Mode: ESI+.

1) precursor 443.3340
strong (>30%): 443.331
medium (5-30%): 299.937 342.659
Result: Ion formula probably C23H48NaO6+. A better scan would help confirm this. RT = 7.3 min

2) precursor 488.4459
strong (>30%): 488.446 [C32H58NO2+ precursor]
medium (5-30%): 138.092 [C8H12NO+]
weak (<5%): 69.070 [C5H9+] 77.931 77.943 121.062 138.154 138.177 190.812 272.742 485.774 486.528
Result: Tentatively N-Tetracosanoyltyramine, CCCCCCCCCCCCCCCCCCCCCCCC(=O)NCCc1ccc(O)cc1 or a related isomer (C32H57NO2, [M+H]+). Likely class: Phenols. A better scan would help confirm this. RT = 7.3 min.
Ranked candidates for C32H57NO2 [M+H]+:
- 0.64 N-Tetracosanoyltyramine, CCCCCCCCCCCCCCCCCCCCCCCC(=O)NCCc1ccc(O)cc1
- 0.36 none of these

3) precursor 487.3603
strong (>30%): 487.362 [C25H52NaO7+ precursor]
medium (5-30%): 60.043 85.099 121.064 [C8H9O+]
weak (<5%): 40.999 [H2NaO+] 41.012 60.063 85.863 121.123 121.142
Result: Likely formula C25H52O7 ([M+Na]+, ion C25H52NaO7+). A better scan would help confirm this. RT = 7.3 min.
Ranked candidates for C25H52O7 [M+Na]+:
- 0.35 CCCCCCCCCCCCCOCCOCCOCCOCCOCCOCCO
- 0.05 CC(C)CCCCCCCCCCOCCOCCOCCOCCOCCOCCO
- 0.60 none of these

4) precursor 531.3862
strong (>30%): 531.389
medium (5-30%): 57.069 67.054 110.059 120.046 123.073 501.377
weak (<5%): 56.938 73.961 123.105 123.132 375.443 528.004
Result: The ion is C27H56NaO8+. Another ion of the same compound would help confirm this. RT = 7.4 min

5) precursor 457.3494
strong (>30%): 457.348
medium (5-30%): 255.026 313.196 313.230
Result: Ion formula probably C24H50NaO6+. A better scan would help confirm this. RT = 7.4 min

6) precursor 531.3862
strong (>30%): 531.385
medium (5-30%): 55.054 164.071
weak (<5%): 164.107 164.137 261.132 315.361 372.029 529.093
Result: The ion is C27H56NaO8+. Another ion of the same compound would help confirm this. RT = 7.4 min

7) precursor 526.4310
strong (>30%): 45.033 [C2H5O+]
medium (5-30%): 45.069 [C3H9+] 73.030 89.061 177.112
weak (<5%): 89.094 89.105 177.166 414.121
Result: Likely formula C27H56O8 ([M+NH4]+, ion C27H60NO8+). A better scan would help confirm this. RT = 7.4 min.
Ranked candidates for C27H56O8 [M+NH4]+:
- 0.10 CCCCCCCCCCCCCOCCOCCOCCOCCOCCOCCOCCO
- 0.09 CCCCCCCCCCCC(C)OCCOCCOCCOCCOCCOCCOCCO (in silico)
- 0.04 CC(C)CCCCCCCCCCOCCOCCOCCOCCOCCOCCOCCO
- 0.04 CCCCC(CCCC)(CCCC)OCCOCCOCCOCCOCCOCCOCCO
- 0.73 none of these

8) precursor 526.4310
strong (>30%): 45.033 [C2H5O+] 89.058 160.075 [C10H10NO+]
medium (5-30%): 130.065 158.061 159.093 522.839
weak (<5%): 45.060 159.138 159.152
Result: Ion formula probably C27H60NO8+. Likely class: Organooxygen compounds. A better scan would help confirm this. RT = 7.4 min

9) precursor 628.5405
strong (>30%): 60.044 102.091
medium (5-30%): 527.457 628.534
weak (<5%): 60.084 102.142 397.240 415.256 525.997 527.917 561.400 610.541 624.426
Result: Small ions: 60.044 C2H6NO+. Formula candidates: C37H75NO4P+ (61% of fragment height); C39H70N3O3+ (61% of fragment height). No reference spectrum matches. RT = 7.4 min

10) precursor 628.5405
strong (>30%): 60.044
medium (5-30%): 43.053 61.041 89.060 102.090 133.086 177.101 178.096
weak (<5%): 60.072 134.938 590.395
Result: Small ions: 89.060 C4H9O2+, 60.044 C2H6NO+, 43.053 C3H7+. Often a marker: 89.060 (polyethylene glycol unit); isomers are possible. Formula candidates: C39H70N3O3+ (69% of fragment height). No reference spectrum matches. RT = 7.4 min

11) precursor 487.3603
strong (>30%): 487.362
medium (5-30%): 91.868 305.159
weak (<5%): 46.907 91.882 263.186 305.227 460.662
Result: Ion formula probably C25H52NaO7+. A better scan would help confirm this. RT = 7.5 min

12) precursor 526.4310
strong (>30%): 327.201 [C14H31O8+] 526.430 [C27H60NO8+ precursor]
medium (5-30%): 89.060 133.086 177.111 257.192 406.368 [C26H48NO2+] 509.407 [C27H57O8+ (NH3 lost)]
weak (<5%): 217.000 257.240 283.824 320.049 327.273 327.317 327.854 327.946 329.039 337.986 465.376 [C25H53O7+ (C2H7NO lost)] 499.427 509.517
Result: Likely formula C27H56O8 ([M+NH4]+, ion C27H60NO8+). RT = 7.5 min

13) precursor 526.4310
strong (>30%): 45.033 [C2H5O+] 89.058 160.074 [C10H10NO+]
medium (5-30%): 132.081 159.089 177.101 227.061 364.352 495.142
weak (<5%): 45.069 89.094 158.058 159.146 160.125 160.139 284.133
Result: Ion formula probably C27H60NO8+. A better scan would help confirm this. RT = 7.5 min

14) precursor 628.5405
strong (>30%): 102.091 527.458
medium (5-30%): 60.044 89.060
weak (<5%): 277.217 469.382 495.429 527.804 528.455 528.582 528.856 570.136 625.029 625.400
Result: Small ions: 89.060 C4H9O2+, 60.044 C2H6NO+. Formula candidates: C37H75NO4P+ (80% of fragment height); C39H70N3O3+ (76% of fragment height). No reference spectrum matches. RT = 7.5 min

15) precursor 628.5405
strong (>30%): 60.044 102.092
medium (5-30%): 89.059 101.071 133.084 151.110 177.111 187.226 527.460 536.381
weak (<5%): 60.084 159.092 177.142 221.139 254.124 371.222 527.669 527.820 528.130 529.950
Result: Small ions: 101.071 C4H9N2O+, 89.059 C4H9O2+, 60.044 C2H6NO+. No formula scored well. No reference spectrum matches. RT = 7.5 min

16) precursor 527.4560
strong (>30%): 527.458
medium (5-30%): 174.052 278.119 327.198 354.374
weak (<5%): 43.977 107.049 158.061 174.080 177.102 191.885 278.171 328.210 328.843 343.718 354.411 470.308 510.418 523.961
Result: The ion is C34H59N2O2+. A better scan would help confirm this. RT = 7.5 min

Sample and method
Sample origin: Thapsia garganica
Preparation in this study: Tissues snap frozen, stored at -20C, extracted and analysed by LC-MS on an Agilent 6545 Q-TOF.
Project: Thapsia Chemical Defense
